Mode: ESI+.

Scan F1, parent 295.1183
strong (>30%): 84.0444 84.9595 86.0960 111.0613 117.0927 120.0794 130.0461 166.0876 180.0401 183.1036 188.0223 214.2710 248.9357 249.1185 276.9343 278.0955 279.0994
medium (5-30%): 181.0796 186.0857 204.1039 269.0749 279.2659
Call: By mass alone: 117.0927 C6H13O2+, 86.0960 C5H12N+. No formula scored well. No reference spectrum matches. It comes off at 1.9 min.

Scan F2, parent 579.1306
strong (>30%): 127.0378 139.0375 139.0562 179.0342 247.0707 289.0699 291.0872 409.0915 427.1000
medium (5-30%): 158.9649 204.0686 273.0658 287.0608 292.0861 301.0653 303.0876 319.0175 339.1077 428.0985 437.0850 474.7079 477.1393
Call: Candidate ion formulas, none certain: C21H27N2O17+ 0.29. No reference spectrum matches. It comes off at 2.0 min.

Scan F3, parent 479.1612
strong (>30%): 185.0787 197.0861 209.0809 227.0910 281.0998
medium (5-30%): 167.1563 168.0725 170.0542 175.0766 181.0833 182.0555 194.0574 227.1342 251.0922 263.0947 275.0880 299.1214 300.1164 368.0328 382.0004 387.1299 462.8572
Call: By mass alone: 170.0542 C6H8N3O3+, 167.1563 C10H19N2+. No formula scored well. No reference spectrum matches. It comes off at 2.3 min.

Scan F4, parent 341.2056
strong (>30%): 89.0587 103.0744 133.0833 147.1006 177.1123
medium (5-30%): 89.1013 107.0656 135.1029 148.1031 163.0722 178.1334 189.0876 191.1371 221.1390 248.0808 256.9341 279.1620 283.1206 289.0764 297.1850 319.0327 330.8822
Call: By mass alone: 89.0587 C4H9O2+. No formula scored well. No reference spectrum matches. It comes off at 2.6 min.

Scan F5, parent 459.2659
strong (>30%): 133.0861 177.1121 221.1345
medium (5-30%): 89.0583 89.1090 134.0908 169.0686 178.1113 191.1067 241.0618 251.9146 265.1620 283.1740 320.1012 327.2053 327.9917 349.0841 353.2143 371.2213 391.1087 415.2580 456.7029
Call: By mass alone: 89.1090 C4H13N2+, 89.0583 C4H9O2+. No formula scored well. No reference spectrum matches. It comes off at 2.7 min.

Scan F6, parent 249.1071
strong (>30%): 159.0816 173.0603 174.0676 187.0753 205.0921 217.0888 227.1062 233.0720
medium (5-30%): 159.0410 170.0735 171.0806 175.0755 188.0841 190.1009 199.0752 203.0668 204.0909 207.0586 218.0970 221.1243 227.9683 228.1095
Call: Neutral losses: C3H6 to 207.0586, C2H6O to 203.0668. No formula scored well. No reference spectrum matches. It comes off at 2.7 min.

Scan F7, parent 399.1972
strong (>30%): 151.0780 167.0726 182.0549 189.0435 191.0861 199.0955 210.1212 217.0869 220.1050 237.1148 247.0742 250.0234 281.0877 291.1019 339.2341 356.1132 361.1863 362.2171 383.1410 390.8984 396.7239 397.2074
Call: Best ion formula, uncertain: C18H32NaO8+. This ion alone may not settle the call. It comes off at 3.1 min.

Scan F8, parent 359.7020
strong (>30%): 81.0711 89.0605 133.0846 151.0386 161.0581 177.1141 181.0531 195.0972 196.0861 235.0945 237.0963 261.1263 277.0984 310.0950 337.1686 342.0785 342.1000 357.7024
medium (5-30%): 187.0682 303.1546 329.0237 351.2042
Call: By mass alone: 89.0605 C4H9O2+, 81.0711 C6H9+. No formula scored well. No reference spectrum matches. It comes off at 3.1 min.

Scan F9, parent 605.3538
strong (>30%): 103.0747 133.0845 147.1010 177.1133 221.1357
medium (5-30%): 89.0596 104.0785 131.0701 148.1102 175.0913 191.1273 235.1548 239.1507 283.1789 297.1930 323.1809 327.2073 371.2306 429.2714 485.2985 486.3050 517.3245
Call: By mass alone: 89.0596 C4H9O2+. No formula scored well. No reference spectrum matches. It comes off at 3.2 min.

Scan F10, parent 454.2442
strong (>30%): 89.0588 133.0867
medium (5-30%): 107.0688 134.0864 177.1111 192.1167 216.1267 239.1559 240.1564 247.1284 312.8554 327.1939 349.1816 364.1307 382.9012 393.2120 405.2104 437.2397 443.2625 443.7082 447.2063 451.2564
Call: By mass alone: 107.0688 C4H11O3+, 89.0588 C4H9O2+. No formula scored well. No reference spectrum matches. It comes off at 3.2 min.

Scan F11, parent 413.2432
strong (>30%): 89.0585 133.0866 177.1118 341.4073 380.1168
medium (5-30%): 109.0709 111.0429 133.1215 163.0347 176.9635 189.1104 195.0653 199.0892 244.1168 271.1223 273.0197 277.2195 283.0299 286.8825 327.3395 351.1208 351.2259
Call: By mass alone: 133.1215 C7H17O2+, 89.0585 C4H9O2+. No formula scored well. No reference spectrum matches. It comes off at 3.5 min.

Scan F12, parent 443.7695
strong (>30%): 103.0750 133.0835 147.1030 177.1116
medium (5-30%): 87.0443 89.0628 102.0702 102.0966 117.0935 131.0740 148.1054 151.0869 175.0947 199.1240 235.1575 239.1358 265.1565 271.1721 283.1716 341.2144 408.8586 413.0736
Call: By mass alone: 87.0443 C4H7O2+. No formula scored well. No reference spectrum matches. It comes off at 3.5 min.

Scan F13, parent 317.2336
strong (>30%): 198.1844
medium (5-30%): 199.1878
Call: Candidate ion formulas, none certain: C18H29N4O+ 0.65. Top candidate: [M+H]+ of C18H28N4O. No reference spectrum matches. It comes off at 3.9 min.

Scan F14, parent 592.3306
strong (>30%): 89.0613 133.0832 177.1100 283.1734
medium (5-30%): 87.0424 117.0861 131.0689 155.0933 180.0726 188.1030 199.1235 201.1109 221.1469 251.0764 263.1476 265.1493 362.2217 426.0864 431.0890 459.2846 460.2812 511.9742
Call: By mass alone: 89.0613 C4H9O2+, 87.0424 C4H7O2+. No formula scored well. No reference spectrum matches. It comes off at 3.9 min.

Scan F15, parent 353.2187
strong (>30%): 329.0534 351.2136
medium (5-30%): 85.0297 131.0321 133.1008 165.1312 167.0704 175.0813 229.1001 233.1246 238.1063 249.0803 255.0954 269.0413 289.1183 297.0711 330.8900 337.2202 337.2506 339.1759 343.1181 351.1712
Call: By mass alone: 85.0297 C4H5O2+. No formula scored well. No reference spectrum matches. It comes off at 4.2 min.

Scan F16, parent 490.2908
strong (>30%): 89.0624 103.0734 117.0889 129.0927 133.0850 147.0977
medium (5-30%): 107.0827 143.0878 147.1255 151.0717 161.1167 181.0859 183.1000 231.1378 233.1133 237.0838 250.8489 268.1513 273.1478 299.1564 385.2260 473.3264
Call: By mass alone: 147.1255 C5H15N4O+, 129.0927 C7H13O2+. No formula scored well. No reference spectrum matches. It comes off at 4.5 min.

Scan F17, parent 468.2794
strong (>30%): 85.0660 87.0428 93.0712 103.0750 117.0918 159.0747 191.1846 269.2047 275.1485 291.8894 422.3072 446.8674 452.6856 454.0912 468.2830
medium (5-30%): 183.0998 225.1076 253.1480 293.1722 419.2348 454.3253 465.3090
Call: By mass alone: 93.0712 C7H9+, 87.0428 C4H7O2+. No formula scored well. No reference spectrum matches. It comes off at 4.5 min.

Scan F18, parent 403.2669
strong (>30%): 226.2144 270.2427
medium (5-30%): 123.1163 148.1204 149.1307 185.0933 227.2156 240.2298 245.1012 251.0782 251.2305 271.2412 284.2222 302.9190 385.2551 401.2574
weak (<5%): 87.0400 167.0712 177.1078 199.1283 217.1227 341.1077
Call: No formula scored well. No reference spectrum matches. It comes off at 4.5 min.

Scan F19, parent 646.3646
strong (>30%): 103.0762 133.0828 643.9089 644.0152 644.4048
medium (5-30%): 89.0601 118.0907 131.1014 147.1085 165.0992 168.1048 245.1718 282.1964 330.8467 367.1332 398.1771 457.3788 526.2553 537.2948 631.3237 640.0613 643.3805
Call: By mass alone: 89.0601 C4H9O2+. No formula scored well. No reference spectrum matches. It comes off at 4.6 min.

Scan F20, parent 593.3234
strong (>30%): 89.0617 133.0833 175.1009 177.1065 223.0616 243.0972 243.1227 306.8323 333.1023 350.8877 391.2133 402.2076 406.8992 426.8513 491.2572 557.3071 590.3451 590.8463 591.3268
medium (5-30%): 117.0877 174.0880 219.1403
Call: Neutral losses: 2 H2O to 557.3071. By mass alone: 89.0617 C4H9O2+. No formula scored well. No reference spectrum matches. It comes off at 4.8 min.

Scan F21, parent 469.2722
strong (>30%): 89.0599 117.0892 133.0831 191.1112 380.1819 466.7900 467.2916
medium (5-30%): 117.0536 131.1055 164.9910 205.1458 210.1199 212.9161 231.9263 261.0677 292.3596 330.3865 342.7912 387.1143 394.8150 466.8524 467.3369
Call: By mass alone: 117.0536 C5H9O3+, 89.0599 C4H9O2+. No formula scored well. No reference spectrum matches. It comes off at 5.2 min.

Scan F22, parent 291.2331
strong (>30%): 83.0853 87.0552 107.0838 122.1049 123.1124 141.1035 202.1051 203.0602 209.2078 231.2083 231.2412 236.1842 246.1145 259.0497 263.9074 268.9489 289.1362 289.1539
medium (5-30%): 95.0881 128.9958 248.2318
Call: By mass alone: 87.0552 C3H7N2O+, 83.0853 C6H11+. No formula scored well. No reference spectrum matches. It comes off at 5.7 min.

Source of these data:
Source: Homo sapiens
Acquired on: maXis
Preparation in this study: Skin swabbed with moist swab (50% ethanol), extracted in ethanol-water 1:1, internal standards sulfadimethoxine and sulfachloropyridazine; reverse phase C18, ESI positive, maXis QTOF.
Sample: method: C18 reverse phase, ESI positive, maXis; clinical group: healthy; extract: ethanol-water 1:1; material: facial skin swab
Data set: Shiseido skin samples
Accession: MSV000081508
